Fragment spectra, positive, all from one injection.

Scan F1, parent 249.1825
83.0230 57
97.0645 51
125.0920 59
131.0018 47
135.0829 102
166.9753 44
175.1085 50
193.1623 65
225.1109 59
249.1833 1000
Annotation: Ion formula probably C14H26NaO2+. This ion alone may not settle the call. RT 7.6 min.

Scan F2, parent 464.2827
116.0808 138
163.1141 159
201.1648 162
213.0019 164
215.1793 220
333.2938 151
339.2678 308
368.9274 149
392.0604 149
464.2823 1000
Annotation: Ion formula probably C26H42NO4S+. This scan alone may not settle the call. RT 6.3 min.

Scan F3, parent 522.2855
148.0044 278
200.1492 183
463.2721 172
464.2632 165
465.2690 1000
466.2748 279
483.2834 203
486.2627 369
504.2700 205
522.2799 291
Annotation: Ion C26H45NNaO6S+, likely [M+Na]+ of C26H45NO6S; structure open. Class: Steroids and steroid derivatives. RT 5.7 min.
Chance of each structure for C26H45NO6S [M+Na]+: Taurodeoxycholic acid, CC(CCC(=O)NCCS(=O)(=O)O)C1CCC2C3CCC4CC(O)CCC4(C)C3CC(O)C12C: 10%; other: 90%
Fragment ions: 148.0044 C2H7NNaO3S+; 463.2721 C24H42NNaO4S+•; 465.2690 C26H41O5S+ (H4NNaO lost); 522.2799 C26H45NNaO6S+ precursor

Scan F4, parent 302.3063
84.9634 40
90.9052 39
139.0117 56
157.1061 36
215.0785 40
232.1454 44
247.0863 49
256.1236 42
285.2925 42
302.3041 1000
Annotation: Ion formula probably C18H40NO2+. RT 7.6 min.

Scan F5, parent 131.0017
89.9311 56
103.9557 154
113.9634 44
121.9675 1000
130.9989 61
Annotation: Likely inorganic or metal-containing ion. RT 7.9 min.

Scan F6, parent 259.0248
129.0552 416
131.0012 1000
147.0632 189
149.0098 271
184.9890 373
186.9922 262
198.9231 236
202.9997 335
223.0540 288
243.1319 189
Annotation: No confident match or formula. RT 7.9 min.

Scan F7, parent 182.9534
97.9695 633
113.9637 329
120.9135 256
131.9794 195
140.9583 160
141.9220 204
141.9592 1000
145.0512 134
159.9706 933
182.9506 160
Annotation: Likely inorganic or metal-containing ion. RT 7.8 min.

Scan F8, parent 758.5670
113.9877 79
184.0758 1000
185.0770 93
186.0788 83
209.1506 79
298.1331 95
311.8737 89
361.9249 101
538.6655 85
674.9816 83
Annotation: Ion C42H81NO8P+, likely [M+H]+ of C42H80NO8P; structure open. Class: Glycerophospholipids. RT 7.8 min.
Fragment ions: 184.0758 C12H10NO+

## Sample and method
Organism: Mus musculus
Acquired on: maXis 4G
Preparation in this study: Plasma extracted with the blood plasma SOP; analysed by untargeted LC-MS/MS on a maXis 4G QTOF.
Run details: group: germ-free mouse
Project: Nobel twin study blood plasma
Tags: blood, serum, twins, NAFLD, Cirrhosis
